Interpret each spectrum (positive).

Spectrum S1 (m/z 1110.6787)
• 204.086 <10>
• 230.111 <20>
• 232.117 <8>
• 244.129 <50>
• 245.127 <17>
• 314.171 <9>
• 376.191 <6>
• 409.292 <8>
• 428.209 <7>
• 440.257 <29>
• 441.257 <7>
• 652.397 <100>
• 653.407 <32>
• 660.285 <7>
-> The ion is C48H104NO26+. This ion alone may not settle the call. tR 184 s.

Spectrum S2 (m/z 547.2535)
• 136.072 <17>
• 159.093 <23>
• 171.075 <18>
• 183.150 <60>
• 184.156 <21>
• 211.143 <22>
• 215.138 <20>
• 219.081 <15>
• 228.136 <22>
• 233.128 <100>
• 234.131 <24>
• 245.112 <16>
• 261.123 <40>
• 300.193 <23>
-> Unassigned. tR 177 s.

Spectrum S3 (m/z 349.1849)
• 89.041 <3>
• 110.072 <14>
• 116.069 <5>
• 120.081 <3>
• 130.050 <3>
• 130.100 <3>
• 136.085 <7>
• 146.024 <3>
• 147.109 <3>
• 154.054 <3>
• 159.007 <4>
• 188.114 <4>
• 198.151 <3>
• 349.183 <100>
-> Small ions: 116.069 C5H10NO2+. tR 154 s.

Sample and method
Mass spectrometer: maXis
Time: 0 h
Setting: bioreactor
Treatment: Glycocholic acid
Title: Bile Acid Bioreactor Samples
